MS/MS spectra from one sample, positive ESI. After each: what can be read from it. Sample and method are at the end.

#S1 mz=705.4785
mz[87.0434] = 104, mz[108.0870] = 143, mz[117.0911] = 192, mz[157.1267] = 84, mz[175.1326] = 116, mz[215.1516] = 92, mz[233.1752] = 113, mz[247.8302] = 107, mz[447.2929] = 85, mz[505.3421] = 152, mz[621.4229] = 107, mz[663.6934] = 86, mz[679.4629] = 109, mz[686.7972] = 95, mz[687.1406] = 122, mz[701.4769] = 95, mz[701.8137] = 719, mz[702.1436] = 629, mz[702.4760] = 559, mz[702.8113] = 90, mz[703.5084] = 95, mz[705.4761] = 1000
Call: By mass alone: 117.0911 C6H13O2+, 87.0434 C4H7O2+. No formula scored well. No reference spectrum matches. Retention 595 s.

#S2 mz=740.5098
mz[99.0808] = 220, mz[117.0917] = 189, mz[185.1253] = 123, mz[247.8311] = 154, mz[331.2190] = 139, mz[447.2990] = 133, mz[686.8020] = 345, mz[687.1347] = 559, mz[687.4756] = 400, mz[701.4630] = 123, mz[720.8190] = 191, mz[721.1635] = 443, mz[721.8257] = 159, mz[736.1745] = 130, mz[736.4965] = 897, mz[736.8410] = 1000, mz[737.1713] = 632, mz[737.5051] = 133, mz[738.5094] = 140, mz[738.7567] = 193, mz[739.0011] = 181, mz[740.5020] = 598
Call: By mass alone: 99.0808 C6H11O+. No formula scored well. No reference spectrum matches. Retention 596 s.

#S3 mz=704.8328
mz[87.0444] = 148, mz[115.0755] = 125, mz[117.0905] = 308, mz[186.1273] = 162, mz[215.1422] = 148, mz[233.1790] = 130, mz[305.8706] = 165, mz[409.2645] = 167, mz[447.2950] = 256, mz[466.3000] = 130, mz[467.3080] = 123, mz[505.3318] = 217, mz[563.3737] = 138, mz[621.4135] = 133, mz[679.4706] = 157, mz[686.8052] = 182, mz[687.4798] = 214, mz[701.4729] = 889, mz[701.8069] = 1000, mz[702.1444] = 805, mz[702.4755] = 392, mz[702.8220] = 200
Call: By mass alone: 115.0755 C6H11O2+, 87.0444 C4H7O2+. No formula scored well. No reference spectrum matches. Retention 597 s.

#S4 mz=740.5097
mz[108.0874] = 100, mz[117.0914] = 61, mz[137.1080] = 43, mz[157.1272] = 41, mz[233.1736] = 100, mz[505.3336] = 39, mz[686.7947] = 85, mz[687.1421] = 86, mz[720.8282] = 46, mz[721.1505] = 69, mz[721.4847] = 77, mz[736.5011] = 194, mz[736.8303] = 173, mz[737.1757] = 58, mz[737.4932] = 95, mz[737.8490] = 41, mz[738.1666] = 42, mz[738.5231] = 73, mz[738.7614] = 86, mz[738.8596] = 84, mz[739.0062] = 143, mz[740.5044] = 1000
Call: By mass alone: 117.0914 C6H13O2+. No formula scored well. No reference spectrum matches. Retention 600 s.

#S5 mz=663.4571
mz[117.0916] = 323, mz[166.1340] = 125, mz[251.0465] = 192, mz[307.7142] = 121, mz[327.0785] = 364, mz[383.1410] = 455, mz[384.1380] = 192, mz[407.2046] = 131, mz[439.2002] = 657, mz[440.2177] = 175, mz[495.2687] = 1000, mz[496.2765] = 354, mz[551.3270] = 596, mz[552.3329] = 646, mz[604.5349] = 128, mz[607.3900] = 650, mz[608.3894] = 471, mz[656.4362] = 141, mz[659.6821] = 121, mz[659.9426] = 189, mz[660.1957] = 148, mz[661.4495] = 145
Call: The ion is C42H64O4P+. A better scan would help confirm this. Retention 601 s.

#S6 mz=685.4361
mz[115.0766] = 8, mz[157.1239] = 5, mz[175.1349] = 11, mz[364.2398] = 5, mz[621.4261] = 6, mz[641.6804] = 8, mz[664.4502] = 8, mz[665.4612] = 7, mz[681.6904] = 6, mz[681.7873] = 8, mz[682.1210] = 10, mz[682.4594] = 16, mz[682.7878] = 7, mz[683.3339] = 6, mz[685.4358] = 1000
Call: The ion is C42H63NaO4P+. This ion alone may not settle the call. Retention 602 s.

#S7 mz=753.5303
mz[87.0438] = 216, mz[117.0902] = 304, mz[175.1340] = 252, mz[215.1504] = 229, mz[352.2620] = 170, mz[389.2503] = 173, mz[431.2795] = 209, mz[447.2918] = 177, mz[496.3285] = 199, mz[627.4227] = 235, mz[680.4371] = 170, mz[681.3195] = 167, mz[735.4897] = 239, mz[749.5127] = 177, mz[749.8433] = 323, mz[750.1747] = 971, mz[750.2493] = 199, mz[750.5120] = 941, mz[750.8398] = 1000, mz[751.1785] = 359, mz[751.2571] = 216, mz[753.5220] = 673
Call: By mass alone: 87.0438 C4H7O2+. No formula scored well. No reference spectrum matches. Retention 602 s.

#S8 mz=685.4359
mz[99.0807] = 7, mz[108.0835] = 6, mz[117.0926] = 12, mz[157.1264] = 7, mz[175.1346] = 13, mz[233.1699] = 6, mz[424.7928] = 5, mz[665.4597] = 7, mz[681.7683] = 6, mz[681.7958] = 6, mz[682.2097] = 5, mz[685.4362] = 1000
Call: The ion is C42H63NaO4P+. This ion alone may not settle the call. Retention 603 s.

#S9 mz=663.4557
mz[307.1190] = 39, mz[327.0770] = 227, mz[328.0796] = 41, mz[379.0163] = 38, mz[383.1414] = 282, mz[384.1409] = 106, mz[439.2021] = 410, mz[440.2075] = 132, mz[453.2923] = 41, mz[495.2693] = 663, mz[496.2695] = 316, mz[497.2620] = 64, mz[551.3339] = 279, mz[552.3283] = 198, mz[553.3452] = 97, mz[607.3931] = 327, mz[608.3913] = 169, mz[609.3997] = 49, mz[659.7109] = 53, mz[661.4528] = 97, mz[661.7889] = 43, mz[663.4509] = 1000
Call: The ion is C42H64O4P+. A better scan would help confirm this. Retention 603 s.

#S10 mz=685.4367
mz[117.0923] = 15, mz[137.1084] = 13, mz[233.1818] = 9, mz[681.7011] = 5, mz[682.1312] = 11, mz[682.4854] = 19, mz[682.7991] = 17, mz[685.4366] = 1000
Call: The ion is C42H63NaO4P+. This ion alone may not settle the call. Retention 605 s.

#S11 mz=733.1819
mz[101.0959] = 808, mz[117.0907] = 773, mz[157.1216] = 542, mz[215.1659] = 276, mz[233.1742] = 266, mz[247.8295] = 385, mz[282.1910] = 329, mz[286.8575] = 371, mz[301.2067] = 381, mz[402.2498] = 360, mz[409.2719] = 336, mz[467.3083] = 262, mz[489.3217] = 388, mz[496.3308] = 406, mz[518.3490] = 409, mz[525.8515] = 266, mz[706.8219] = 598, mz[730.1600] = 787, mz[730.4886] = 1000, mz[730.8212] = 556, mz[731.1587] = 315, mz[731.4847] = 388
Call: By mass alone: 117.0907 C6H13O2+, 101.0959 C6H13O+. No formula scored well. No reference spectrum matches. Retention 606 s.

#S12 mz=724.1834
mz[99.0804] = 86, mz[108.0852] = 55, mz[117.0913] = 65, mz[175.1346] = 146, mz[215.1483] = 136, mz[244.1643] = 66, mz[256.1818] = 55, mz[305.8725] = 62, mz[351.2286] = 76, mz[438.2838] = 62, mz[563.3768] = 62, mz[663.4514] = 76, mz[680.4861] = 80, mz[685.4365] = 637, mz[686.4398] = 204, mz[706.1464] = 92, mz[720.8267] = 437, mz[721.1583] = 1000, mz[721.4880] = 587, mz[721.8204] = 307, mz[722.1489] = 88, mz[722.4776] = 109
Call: By mass alone: 117.0913 C6H13O2+, 99.0804 C6H11O+. No formula scored well. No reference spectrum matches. Retention 610 s.

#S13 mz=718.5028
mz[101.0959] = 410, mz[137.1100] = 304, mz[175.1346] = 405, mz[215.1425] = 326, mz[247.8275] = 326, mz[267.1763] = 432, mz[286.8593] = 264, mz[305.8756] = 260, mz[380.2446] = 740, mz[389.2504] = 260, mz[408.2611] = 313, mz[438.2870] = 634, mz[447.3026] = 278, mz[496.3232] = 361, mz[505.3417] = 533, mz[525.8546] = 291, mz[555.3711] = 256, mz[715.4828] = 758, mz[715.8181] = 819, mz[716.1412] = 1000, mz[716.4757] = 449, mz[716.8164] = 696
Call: By mass alone: 101.0959 C6H13O+. No formula scored well. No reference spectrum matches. Retention 612 s.

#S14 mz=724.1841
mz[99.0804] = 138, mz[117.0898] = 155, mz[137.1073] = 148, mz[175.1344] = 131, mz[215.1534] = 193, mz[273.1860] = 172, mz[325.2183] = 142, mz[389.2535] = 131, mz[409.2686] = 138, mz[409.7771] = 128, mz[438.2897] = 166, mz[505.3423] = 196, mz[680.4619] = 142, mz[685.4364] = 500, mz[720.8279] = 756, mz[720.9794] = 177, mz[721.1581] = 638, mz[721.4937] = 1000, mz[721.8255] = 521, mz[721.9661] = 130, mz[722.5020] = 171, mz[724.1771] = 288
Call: By mass alone: 137.1073 C8H13N2+, 99.0804 C6H11O+. No formula scored well. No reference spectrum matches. Retention 613 s.

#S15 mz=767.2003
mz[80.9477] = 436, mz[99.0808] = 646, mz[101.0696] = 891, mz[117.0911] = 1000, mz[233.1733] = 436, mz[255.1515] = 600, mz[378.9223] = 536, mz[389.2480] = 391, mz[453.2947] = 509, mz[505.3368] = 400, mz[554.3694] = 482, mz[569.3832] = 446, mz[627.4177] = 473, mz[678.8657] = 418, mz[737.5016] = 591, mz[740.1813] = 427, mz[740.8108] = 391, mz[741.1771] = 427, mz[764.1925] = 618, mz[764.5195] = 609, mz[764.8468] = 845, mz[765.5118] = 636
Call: Ion formula probably C32H40NaO20+. Some main peaks are unassigned, so the spectrum may be mixed. Retention 616 s.
